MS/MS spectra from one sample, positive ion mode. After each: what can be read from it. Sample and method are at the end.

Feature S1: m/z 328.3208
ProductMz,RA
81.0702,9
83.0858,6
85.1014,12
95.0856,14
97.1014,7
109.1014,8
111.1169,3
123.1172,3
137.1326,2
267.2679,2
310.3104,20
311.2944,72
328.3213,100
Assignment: [M+H]+ of C20H41NO2; probably NAE 18:0, CCCCCCCCCCCCCCCCCC(=O)NCCO or a near isomer. Likely class: Organonitrogen compounds. Retention 6.5 min.
Chance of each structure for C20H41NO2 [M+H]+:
- NAE 18:0, CCCCCCCCCCCCCCCCCC(=O)NCCO: 0.82
- none of these: 0.18
Peak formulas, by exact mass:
- m/z 81.0702 C6H9+
- m/z 83.0858 C6H11+
- m/z 85.1014 C6H13+
- m/z 95.0856 C7H11+
- m/z 97.1014 C7H13+
- m/z 109.1014 C8H13+
- m/z 123.1172 C9H15+
- m/z 310.3104 C20H40NO+ (loss of H2O)
- m/z 311.2944 C20H39O2+ (loss of NH3)
- m/z 328.3213 precursor

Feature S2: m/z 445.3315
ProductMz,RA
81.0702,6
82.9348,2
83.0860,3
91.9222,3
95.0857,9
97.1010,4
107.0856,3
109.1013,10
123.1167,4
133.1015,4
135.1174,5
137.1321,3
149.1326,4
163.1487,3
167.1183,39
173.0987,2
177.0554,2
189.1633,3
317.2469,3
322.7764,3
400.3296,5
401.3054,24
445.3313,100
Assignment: Best ion formula, uncertain: C28H45O4+. Likely class: Prenol lipids. A better scan would help confirm this. Retention 6.9 min.
Peak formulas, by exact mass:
- m/z 81.0702 C6H9+
- m/z 83.0860 C6H11+
- m/z 95.0857 C7H11+
- m/z 97.1010 C7H13+
- m/z 107.0856 C8H11+
- m/z 109.1013 C8H13+
- m/z 123.1167 C9H15+
- m/z 133.1015 C10H13+
- m/z 135.1174 C10H15+
- m/z 137.1321 C10H17+
- m/z 149.1326 C11H17+
- m/z 163.1487 C12H19+
- m/z 177.0554 C10H9O3+
- m/z 189.1633 C14H21+
- m/z 317.2469 C21H33O2+ (loss of C7H12O2)
- m/z 401.3054 C26H41O3+ (loss of C2H4O)
- m/z 445.3313 precursor

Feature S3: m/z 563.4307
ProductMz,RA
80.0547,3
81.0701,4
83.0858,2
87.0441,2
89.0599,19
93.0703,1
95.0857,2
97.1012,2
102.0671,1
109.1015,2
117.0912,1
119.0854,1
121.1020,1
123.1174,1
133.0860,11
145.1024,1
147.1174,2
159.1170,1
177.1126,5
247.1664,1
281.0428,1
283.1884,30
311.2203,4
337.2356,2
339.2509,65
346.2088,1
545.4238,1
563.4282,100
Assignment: Low-mass fragments fit 133.0860 C6H13O3+, 89.0599 C4H9O2+, 81.0701 C6H9+. Commonly read as 133.0860 (polyethylene glycol unit), 89.0599 (polyethylene glycol unit), though other structures fit. Retention 7.0 min.

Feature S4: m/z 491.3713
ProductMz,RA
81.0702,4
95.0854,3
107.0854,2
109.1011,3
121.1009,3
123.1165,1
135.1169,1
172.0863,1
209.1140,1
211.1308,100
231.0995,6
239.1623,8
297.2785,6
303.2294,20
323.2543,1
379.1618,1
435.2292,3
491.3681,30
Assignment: Best ion formula, uncertain: C30H51O5+. A better scan would help confirm this. Retention 6.8 min.

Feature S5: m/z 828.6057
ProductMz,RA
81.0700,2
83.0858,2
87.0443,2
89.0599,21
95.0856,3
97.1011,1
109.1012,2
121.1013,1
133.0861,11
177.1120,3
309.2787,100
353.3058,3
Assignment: Tentatively CCCCCCCCC=CCCCCCCCC(=O)OCCOCCOCCOCCOCCOCCOCCOCCOCCOCCOCCOCCO or a related isomer (C42H82O14, [M+NH4]+). Retention 6.6 min.
Chance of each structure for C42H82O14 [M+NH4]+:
- CCCCCCCCC=CCCCCCCCC(=O)OCCOCCOCCOCCOCCOCCOCCOCCOCCOCCOCCOCCO: 0.68
- none of these: 0.32
Peak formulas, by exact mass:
- m/z 89.0599 C4H9O2+
- m/z 133.0861 C6H13O3+
- m/z 309.2787 C20H37O2+

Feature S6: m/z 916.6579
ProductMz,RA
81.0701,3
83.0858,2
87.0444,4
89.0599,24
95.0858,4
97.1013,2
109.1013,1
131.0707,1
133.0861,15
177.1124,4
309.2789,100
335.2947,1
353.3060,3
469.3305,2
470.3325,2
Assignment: [M+NH4]+ of C46H90O16; probably CCCCCCCCC=CCCCCCCCC(=O)OCCOCCOCCOCCOCCOCCOCCOCCOCCOCCOCCOCCOCCOCCO or a near isomer. Retention 6.6 min.
Chance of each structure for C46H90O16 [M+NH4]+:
- CCCCCCCCC=CCCCCCCCC(=O)OCCOCCOCCOCCOCCOCCOCCOCCOCCOCCOCCOCCOCCOCCO: 0.75
- none of these: 0.25
Peak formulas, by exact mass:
- m/z 87.0444 C4H7O2+
- m/z 89.0599 C4H9O2+
- m/z 133.0861 C6H13O3+
- m/z 309.2789 C20H37O2+

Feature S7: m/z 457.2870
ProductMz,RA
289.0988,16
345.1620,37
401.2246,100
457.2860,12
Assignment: C28H42O3P+; most likely C28H41O3P as [M+H]+. No structure assigned. Retention 7.0 min.
Chance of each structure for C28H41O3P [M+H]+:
- CC(C)(C)c1cc(C(C)(C)C)c2op(O)oc3c(C(C)(C)C)cc(C(C)(C)C)cc3c2c1: 0.27
- none of these: 0.73
Peak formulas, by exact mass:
- m/z 289.0988 C16H18O3P+ (loss of C12H24)
- m/z 345.1620 C20H26O3P+ (loss of C8H16)
- m/z 401.2246 C24H34O3P+ (loss of C4H8)
- m/z 457.2860 precursor

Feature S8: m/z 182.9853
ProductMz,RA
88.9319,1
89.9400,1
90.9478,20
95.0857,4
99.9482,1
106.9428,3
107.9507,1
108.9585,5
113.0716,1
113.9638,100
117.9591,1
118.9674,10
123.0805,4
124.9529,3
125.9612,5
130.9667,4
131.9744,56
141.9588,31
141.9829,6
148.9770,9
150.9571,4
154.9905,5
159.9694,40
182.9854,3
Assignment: Likely inorganic or metal-containing ion. Retention 6.8 min.

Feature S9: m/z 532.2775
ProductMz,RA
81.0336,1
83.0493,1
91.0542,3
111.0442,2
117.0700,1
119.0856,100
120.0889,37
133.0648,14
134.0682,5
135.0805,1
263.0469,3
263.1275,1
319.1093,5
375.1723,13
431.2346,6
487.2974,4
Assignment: Low-mass fragments fit 119.0856 C9H11+. Formula candidates: C29H39N3NaO5+, score 0.14. Retention 6.5 min.

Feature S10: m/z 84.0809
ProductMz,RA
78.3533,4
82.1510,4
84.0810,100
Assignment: Best ion formula, uncertain: C5H10N+. A better scan would help confirm this. Retention 6.5 min.

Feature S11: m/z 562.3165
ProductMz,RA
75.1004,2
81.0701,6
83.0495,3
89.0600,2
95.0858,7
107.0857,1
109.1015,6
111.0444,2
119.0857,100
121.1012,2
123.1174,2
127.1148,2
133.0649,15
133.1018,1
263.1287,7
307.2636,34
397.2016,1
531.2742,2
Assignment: Formula candidates: C34H44NO6+, score 0.68. Assuming C34H44NO6+: fragment formulas: 307.2636 C20H35O2+, 263.1287 C15H19O4+, 133.0649 C9H9O+, 119.0857 C9H11+, 109.1015 C8H13+, 95.0858 C7H11+, 81.0701 C6H9+. Retention 6.5 min.

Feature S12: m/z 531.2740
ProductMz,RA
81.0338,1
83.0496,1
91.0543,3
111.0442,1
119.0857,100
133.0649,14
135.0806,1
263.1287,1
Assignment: Best ion formula, uncertain: C31H40NaO6+. Another ion of the same compound would help confirm this. Retention 6.7 min.
Peak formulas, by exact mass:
- m/z 119.0857 C9H11+
- m/z 133.0649 C9H9O+

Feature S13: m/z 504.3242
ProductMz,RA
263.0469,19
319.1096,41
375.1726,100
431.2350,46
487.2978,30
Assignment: Tentatively CC(C)(C)c1cc2c(c(C(C)(C)C)c1)OP(=O)(O)Oc1c(cc(C(C)(C)C)cc1C(C)(C)C)C2 (C29H43O4P, [M+NH4]+). Retention 6.6 min.
Chance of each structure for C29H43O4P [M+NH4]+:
- CC(C)(C)c1cc2c(c(C(C)(C)C)c1)OP(=O)(O)Oc1c(cc(C(C)(C)C)cc1C(C)(C)C)C2: 0.63
- none of these: 0.37
Peak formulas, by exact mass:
- m/z 263.0469 C13H12O4P+
- m/z 319.1096 C17H20O4P+ (loss of C12H27N)
- m/z 375.1726 C21H28O4P+ (loss of C8H19N)
- m/z 431.2350 C25H36O4P+ (loss of C4H11N)
- m/z 487.2978 C29H44O4P+ (loss of NH3)

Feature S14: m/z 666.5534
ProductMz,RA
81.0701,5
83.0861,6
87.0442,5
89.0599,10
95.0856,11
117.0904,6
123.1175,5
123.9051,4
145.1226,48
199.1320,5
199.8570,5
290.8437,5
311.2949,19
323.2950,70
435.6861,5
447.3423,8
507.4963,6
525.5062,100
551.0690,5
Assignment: Low-mass fragments fit 145.1226 C8H17O2+, 95.0856 C7H11+, 89.0599 C4H9O2+, 83.0861 C6H11+. Formula candidates: C40H73N3NaO3+, score 0.08. Retention 7.0 min.

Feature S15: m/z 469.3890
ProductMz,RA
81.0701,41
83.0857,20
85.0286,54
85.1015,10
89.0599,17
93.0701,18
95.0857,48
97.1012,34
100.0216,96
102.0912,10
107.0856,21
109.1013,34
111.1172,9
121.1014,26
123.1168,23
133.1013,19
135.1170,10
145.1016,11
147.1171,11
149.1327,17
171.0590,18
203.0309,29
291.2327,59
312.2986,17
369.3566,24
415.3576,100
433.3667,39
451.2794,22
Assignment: Best ion formula, uncertain: C28H53O5+. Retention 6.7 min.
Peak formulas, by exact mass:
- m/z 81.0701 C6H9+
- m/z 83.0857 C6H11+
- m/z 85.0286 C4H5O2+
- m/z 85.1015 C6H13+
- m/z 93.0701 C7H9+
- m/z 95.0857 C7H11+
- m/z 97.1012 C7H13+
- m/z 107.0856 C8H11+
- m/z 109.1013 C8H13+
- m/z 111.1172 C8H15+
- m/z 121.1014 C9H13+
- m/z 123.1168 C9H15+
- m/z 133.1013 C10H13+
- m/z 135.1170 C10H15+
- m/z 145.1016 C11H13+
- m/z 147.1171 C11H15+
- m/z 149.1327 C11H17+
- m/z 415.3576 C28H47O2+ (loss of 3 H2O)
- m/z 433.3667 C28H49O3+ (loss of 2 H2O)

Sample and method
Species: Homo sapiens
Instrument: Q Exactive
Sample: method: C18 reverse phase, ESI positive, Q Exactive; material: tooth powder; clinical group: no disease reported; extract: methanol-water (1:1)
Dataset: phase2 1000 teeth
